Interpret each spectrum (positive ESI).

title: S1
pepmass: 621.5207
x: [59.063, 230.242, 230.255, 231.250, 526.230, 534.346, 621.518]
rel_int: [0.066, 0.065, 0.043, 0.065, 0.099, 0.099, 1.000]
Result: The ion is C37H69N2O5+. Another ion of the same compound would help confirm this. Elutes at 6.8 min.

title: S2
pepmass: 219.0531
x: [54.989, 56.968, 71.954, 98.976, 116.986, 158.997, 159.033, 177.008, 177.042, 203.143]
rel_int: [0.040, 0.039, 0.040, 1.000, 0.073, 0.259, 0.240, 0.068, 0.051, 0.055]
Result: Reads as metal adduct ion. (p = 0.60). Elutes at 6.7 min.

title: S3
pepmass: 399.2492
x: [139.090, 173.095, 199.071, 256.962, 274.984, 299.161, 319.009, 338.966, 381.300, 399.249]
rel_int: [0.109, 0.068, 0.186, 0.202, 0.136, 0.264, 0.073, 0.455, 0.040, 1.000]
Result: Ion formula probably C18H40O7P+. This spectrum alone may not be enough to confirm it. Elutes at 6.8 min.

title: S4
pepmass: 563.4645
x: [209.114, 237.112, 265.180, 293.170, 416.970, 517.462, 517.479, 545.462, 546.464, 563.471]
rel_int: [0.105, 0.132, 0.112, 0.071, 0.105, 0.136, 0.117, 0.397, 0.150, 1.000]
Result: Ion formula probably C35H63O5+. This scan alone may not settle the call. Elutes at 6.8 min.

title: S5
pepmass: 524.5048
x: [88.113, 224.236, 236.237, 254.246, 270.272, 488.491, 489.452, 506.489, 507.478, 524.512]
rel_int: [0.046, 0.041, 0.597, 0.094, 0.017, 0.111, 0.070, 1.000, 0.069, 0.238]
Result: The ion is C33H66NO3+. Elutes at 6.6 min.

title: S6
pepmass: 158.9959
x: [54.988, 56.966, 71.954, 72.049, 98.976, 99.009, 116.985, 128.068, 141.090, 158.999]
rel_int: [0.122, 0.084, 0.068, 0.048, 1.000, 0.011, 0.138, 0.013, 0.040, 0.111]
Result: Reads as inorganic or metal-containing ion. (p = 0.80). Elutes at 7.0 min.

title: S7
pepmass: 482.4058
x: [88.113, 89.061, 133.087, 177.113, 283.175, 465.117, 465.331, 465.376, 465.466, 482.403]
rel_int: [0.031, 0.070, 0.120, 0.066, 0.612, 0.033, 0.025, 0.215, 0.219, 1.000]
annotation: [null, null, null, null, "C12H27O7+", null, null, "C25H53O7+", null, "precursor"]
Result: The ion is C25H56NO7+. This scan alone may not settle the call. (p = 0.94). Elutes at 7.0 min.
Candidates for C25H52O7 [M+NH4]+, with the chance of each: CCCCCCCCCCCCCOCCOCCOCCOCCOCCOCCO: 17% | CCCCCCCCCCCC(C)OCCOCCOCCOCCOCCOCCO (in silico): 6% | other: 77%

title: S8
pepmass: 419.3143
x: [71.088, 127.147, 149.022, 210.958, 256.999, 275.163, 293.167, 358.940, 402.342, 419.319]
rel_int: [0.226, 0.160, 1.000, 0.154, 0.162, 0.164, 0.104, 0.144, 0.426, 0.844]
annotation: [null, "C9H19+", "C8H5O3+", null, null, "C17H23O3+", null, null, null, "precursor"]
Result: The ion is C26H43O4+. This scan alone may not settle the call. (p = 0.97). Elutes at 6.7 min.
Candidates for C26H42O4 [M+H]+, with the chance of each: Diisononyl phthalate, CC(C)CCCCCCOC(=O)c1ccccc1C(=O)OCCCCCCC(C)C: 20% | bis(4,5-dimethylheptyl) benzene-1,2-dicarboxylate, CCC(C)C(C)CCCOC(=O)c1ccccc1C(=O)OCCCC(C)C(C)CC: 10% | bis(4,6-dimethylheptyl) benzene-1,2-dicarboxylate, CC(C)CC(C)CCCOC(=O)c1ccccc1C(=O)OCCCC(C)CC(C)C: 10% | bis(4,5,5-trimethylhexyl) benzene-1,2-dicarboxylate, CC(CCCOC(=O)c1ccccc1C(=O)OCCCC(C)C(C)(C)C)C(C)(C)C: 4% | bis(3,4,5-trimethylhexyl) benzene-1,2-dicarboxylate, CC(C)C(C)C(C)CCOC(=O)c1ccccc1C(=O)OCCC(C)C(C)C(C)C: 4% | other: 52%

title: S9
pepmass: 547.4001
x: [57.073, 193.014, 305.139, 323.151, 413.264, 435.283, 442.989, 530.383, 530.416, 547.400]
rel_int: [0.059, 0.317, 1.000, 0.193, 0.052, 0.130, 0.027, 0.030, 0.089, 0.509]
annotation: [null, "C9H5O5+", "C17H21O5+", "C17H23O6+", null, null, null, null, null, "precursor"]
Result: Likely formula C33H54O6 ([M+H]+, ion C33H55O6+). Class: Benzene and substituted derivatives. This scan alone may not settle the call. (p = 0.92). Elutes at 6.9 min.
Candidates for C33H54O6 [M+H]+, with the chance of each: Tris(2-ethylhexyl)trimellitate, CCCCC(CC)COC(=O)c1ccc(C(=O)OCC(CC)CCCC)c(C(=O)OCC(CC)CCCC)c1: 30% | trioctyl benzene-1,2,4-tricarboxylate, CCCCCCCCOC(=O)c1ccc(C(=O)OCCCCCCCC)c(C(=O)OCCCCCCCC)c1: 14% | tris(6-methylheptyl) benzene-1,2,4-tricarboxylate, CC(C)CCCCCOC(=O)c1ccc(C(=O)OCCCCCC(C)C)c(C(=O)OCCCCCC(C)C)c1: 13% | other: 43%

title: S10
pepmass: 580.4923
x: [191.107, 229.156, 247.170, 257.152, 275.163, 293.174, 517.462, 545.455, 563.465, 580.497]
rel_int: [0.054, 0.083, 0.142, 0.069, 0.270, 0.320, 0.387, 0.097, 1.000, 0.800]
annotation: ["C12H15O2+", null, "C16H23O2+", null, "C17H23O3+", "C17H25O4+", "C34H61O3+", "C35H61O4+", "C35H63O5+", "precursor"]
Result: Likely formula C35H62O5 ([M+NH4]+, ion C35H66NO5+). (p = 0.88). Elutes at 6.8 min.

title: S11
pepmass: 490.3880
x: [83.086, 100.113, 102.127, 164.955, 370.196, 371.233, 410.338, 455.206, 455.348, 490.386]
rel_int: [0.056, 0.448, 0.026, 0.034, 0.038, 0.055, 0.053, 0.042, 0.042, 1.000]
annotation: ["C6H11+", "C6H14N+", "C6H16N+", null, null, null, null, null, null, "precursor"]
Result: Likely formula C30H51NO4 ([M+H]+, ion C30H52NO4+). (p = 0.89). Elutes at 6.7 min.

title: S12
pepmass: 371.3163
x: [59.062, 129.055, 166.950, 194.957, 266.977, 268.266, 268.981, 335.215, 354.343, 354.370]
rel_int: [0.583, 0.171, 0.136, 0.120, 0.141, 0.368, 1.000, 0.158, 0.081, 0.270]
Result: The ion is C22H43O4+. This scan alone may not settle the call. Elutes at 6.9 min.

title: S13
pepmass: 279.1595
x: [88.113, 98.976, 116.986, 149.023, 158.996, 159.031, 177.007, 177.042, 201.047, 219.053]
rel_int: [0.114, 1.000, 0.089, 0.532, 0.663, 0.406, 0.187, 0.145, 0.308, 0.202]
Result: Likely calcium adduct ion: CaC10H27N2O4+. (p = 0.73). Elutes at 6.7 min.

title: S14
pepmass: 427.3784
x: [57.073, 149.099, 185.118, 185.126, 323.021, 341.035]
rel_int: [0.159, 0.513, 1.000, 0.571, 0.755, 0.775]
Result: Likely formula C26H50O4 ([M+H]+, ion C26H51O4+). Elutes at 6.8 min.

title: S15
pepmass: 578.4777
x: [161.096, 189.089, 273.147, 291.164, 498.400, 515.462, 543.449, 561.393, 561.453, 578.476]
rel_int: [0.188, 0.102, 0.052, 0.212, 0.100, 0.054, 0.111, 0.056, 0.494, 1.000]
annotation: ["C11H13O+", null, "C17H21O3+", null, null, null, null, null, "C35H61O5+", "precursor"]
Result: Ion formula probably C35H64NO5+. (p = 0.72). Elutes at 6.9 min.
Candidates, with the chance of each: 35-Amino-30,31,32,33,34-bacteriohopanepentol, CC(C(O)C(O)C(O)C(O)C(O)CN)C1CCC2(C)C1CCC1(C)C2CCC2C3(C)CCCC(C)(C)C3CCC21C as [M+H]+: 7% | CCCCCCCCCCCCCCCCCCOC(=O)CCc1cc(C(C)(C)C)c(O)c(C(C)(C)C(=O)O)c1 as [M+NH4]+ (in silico): 3% | other: 90%

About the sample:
Material: lipid standards
Method: reversed phase LC-QTOF
Run type: standard
Title: Metabolomics Workbench ST000758 - GNPS - Effects of caloric restriction in HCR/LCR rats
